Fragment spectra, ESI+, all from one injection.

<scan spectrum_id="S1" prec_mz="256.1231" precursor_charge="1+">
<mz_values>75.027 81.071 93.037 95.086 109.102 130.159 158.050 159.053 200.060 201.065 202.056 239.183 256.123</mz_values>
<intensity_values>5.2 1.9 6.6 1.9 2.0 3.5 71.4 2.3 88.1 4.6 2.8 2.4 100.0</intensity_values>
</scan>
Losses from the precursor: C4H8 to 200.060. Retention time: 460 s.

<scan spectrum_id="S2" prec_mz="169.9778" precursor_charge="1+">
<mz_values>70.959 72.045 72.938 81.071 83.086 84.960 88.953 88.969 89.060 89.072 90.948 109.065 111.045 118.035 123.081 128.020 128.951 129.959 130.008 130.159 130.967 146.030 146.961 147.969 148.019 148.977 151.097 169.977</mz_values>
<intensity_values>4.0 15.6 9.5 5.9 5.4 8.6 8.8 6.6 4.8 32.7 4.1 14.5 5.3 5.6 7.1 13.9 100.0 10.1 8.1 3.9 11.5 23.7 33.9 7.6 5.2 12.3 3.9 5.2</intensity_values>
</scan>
Likely iron adduct ion: FeC4H6N2O2+. Retention time: 461 s.

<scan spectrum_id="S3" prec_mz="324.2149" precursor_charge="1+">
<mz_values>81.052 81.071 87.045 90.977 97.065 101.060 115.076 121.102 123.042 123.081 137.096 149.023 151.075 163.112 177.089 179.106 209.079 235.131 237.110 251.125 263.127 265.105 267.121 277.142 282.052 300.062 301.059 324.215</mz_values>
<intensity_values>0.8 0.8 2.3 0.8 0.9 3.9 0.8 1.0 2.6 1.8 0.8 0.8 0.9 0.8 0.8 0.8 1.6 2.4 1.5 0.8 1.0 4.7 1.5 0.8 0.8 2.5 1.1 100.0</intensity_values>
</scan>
Small ions: 123.081 C8H11O+, 121.102 C9H13+, 115.076 C6H11O2+, 101.060 C5H9O2+, 97.065 C6H9O+, 87.045 C4H7O2+, 81.071 C6H9+. Retention time: 463 s.

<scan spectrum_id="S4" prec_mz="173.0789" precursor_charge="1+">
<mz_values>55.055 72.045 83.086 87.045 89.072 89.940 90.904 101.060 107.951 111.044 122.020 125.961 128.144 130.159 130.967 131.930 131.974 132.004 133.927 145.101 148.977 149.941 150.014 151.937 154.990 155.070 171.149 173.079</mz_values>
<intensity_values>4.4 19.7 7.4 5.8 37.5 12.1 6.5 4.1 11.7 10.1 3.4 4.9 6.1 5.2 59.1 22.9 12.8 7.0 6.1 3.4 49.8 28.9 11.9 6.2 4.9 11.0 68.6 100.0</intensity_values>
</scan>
Tentative composition C6H14NaO4+. This spectrum alone may not be enough to confirm it. Much of the strong signal is not assigned to this ion. Retention time: 463 s.

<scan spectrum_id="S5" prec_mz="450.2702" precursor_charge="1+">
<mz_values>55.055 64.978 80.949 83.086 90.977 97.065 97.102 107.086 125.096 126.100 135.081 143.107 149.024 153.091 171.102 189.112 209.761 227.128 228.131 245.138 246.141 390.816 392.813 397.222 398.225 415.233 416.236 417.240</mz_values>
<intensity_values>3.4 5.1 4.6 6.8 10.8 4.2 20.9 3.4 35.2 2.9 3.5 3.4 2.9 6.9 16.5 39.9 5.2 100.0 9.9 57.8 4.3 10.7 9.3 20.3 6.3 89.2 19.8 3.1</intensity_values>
<ann>"" "" "" "C6H11+" "" "C6H9O+" "C7H13+" "" "C8H13O+" "" "" "" "" "C9H13O2+" "C9H15O3+" "C9H17O4+" "" "C12H19O4+" "" "C12H21O5+" "" "" "" "C21H33O7+ loss of 2 H2O + NH3" "" "C21H35O8+ loss of H2O + NH3" "" ""</ann>
</scan>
Tentative composition C21H40NO9+. Retention time: 466 s.

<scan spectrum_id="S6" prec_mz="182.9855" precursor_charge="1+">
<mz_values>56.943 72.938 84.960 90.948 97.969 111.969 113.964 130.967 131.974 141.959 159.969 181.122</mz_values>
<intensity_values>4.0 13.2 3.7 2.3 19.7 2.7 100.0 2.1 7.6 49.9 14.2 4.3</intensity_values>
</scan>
Likely inorganic or metal-containing ion. Retention time: 467 s.

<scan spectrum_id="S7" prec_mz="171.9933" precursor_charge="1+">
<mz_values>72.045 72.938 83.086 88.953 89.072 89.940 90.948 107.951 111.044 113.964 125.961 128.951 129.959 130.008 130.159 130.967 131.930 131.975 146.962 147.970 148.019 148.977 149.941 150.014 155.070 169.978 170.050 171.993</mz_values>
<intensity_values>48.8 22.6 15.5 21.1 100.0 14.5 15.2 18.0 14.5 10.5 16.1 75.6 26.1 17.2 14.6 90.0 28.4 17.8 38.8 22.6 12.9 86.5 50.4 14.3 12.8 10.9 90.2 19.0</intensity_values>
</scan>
Likely iron adduct ion: FeC4H8N2O2+. This scan alone may not settle the call. Retention time: 467 s.

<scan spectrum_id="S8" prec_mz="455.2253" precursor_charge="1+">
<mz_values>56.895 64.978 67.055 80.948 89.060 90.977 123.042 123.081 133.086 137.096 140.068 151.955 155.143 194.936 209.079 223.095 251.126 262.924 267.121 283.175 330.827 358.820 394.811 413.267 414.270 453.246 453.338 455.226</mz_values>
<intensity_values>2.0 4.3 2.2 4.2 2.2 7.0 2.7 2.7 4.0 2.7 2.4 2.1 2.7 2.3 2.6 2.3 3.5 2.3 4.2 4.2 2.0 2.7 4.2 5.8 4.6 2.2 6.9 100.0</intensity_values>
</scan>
Composition C21H36NaO9+; not identified further. This ion alone may not settle the call. Retention time: 467 s.

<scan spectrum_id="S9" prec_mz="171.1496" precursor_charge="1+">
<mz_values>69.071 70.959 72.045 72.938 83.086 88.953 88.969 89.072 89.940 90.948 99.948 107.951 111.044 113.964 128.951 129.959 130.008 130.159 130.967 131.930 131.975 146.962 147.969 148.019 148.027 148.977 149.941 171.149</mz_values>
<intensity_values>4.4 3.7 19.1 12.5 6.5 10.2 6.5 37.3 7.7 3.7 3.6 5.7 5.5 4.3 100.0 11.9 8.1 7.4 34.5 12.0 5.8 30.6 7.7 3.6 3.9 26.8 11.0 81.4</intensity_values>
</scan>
Tentative composition C9H19N2O+. This spectrum alone may not be enough to confirm it. Much of the strong signal is not assigned to this ion. Retention time: 468 s.

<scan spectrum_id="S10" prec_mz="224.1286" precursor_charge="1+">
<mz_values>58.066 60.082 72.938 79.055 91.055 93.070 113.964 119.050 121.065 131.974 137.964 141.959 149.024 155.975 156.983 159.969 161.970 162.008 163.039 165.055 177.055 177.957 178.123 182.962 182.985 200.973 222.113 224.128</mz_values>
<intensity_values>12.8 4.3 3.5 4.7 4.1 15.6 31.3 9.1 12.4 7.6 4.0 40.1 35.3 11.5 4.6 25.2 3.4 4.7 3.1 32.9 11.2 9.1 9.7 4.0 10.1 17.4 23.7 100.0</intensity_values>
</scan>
Tentative composition C12H18NO3+. This spectrum alone may not be enough to confirm it. Retention time: 468 s.

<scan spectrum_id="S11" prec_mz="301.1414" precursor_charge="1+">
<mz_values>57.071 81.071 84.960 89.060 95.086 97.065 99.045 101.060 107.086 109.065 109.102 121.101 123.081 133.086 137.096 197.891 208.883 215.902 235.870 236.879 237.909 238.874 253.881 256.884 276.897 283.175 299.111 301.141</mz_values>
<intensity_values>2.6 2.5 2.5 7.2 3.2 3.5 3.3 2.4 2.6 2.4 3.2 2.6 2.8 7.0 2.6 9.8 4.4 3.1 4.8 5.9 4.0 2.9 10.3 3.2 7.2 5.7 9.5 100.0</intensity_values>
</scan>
Composition C16H22NaO4+; not identified further. This ion alone may not settle the call. Retention time: 468 s.

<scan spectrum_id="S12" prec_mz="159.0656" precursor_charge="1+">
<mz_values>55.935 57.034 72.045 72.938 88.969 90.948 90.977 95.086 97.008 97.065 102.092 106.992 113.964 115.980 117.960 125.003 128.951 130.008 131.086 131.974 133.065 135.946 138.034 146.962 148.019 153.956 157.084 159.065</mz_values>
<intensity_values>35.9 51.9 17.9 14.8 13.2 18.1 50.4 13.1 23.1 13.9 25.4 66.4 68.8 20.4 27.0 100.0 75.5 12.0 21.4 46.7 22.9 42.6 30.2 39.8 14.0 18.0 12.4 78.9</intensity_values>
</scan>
Composition C7H11O4+; not identified further. Possibly formed in the source. Much of the strong signal is not assigned to this ion. Retention time: 468 s.

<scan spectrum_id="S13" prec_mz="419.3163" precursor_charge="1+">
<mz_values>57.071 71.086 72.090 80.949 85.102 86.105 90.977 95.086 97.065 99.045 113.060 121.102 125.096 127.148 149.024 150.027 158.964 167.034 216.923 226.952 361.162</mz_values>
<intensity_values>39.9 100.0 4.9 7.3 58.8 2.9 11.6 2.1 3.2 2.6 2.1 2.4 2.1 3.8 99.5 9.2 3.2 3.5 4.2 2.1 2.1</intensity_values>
<ann>"C4H9+" "C5H11+" "" "" "C6H13+" "" "" "" "" "" "" "" "" "" "C8H5O3+" "" "" "" "" "" ""</ann>
</scan>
Ion C26H43O4+, likely [M+H]+ of C26H42O4; structure open. Retention time: 469 s.
Structure candidates for C26H42O4 [M+H]+, most likely first: Diisononyl phthalate, CC(C)CCCCCCOC(=O)c1ccccc1C(=O)OCCCCCCC(C)C: 0.30; Bis(3,5,5-trimethylhexyl) phthalate, CC(CCOC(=O)c1ccccc1C(=O)OCCC(C)CC(C)(C)C)CC(C)(C)C: 0.05; bis(2,4-dimethylheptyl) benzene-1,2-dicarboxylate, CCCC(C)CC(C)COC(=O)c1ccccc1C(=O)OCC(C)CC(C)CCC: 0.03; not listed: 0.62

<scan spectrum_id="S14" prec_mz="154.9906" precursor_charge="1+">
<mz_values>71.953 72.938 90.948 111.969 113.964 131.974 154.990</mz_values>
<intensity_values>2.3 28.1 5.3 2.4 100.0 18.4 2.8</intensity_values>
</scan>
Likely inorganic or metal-containing ion. Retention time: 469 s.

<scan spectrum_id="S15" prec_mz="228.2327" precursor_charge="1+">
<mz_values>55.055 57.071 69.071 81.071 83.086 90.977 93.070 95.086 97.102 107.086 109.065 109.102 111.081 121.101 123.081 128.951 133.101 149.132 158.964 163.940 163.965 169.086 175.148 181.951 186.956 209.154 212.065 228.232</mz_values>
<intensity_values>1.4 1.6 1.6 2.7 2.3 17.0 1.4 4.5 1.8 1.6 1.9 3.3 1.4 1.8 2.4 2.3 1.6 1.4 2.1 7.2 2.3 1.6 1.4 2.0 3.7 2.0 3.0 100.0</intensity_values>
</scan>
Tentative composition C14H30NO+. Retention time: 473 s.

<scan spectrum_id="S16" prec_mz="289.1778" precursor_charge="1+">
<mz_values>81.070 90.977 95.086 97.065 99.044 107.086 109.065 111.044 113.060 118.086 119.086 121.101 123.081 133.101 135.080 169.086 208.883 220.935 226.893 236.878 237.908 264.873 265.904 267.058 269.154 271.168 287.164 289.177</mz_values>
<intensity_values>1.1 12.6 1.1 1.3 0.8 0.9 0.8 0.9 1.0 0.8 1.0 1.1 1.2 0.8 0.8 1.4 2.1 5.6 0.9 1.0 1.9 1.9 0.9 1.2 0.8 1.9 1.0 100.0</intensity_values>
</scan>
Tentative composition C14H21N6O+. This spectrum alone may not be enough to confirm it. Retention time: 473 s.

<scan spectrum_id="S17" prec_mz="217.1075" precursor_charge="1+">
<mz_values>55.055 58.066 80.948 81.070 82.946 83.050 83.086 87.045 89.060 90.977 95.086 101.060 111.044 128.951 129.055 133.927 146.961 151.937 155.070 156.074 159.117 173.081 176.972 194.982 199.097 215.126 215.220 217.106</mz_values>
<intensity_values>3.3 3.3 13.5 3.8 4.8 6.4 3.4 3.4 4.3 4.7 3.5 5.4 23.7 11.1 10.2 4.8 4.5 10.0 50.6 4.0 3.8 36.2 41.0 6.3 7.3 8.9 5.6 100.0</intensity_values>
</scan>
Losses from the precursor: H2O to 199.097. Small ions: 129.055 C6H9O3+, 111.044 C6H7O2+, 101.060 C5H9O2+, 95.086 C7H11+, 89.060 C4H9O2+, 87.045 C4H7O2+, 83.086 C6H11+, 83.050 C5H7O+, 81.070 C6H9+, 58.066 C3H8N+, 55.055 C4H7+. Retention time: 473 s.

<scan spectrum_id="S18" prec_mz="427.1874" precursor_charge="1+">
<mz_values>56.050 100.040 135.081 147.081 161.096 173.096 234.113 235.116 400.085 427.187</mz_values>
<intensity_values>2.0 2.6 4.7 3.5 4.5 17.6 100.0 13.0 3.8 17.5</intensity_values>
<ann>"" "" "C9H11O+" "" "C11H13O+" "C12H13O+" "C13H16NO3+ (piece *C(C)(C)c1ccc(OCC2CNC(=O)O2)cc1)" "" "" "precursor"</ann>
</scan>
Likely CC(C)(c1ccc(OCC2CNC(=O)O2)cc1)c1ccc(OCC2CNC(=O)O2)cc1 (C23H26N2O6, [M+H]+). Retention time: 474 s.
Structure candidates for C23H26N2O6 [M+H]+, most likely first: CC(C)(c1ccc(OCC2CNC(=O)O2)cc1)c1ccc(OCC2CNC(=O)O2)cc1: 0.72; not listed: 0.28

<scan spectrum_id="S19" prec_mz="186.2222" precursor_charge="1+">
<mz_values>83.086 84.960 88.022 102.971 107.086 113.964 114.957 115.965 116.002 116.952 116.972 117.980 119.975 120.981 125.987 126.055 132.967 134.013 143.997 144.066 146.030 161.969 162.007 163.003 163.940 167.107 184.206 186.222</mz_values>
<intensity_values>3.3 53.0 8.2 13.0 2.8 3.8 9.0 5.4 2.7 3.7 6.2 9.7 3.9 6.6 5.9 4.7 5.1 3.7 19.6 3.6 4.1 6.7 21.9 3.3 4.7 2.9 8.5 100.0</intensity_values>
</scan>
Tentative composition C12H28N+. This spectrum alone may not be enough to confirm it. Retention time: 477 s.

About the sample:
Instrument: Q Exactive HF-X
Run type: blank
Method: positive mode, MS2, Q Exactive HF-X
Dataset: DOM Interlab-LCMS 2021 - lab 18
Keywords: DOM, Interlab LCMS
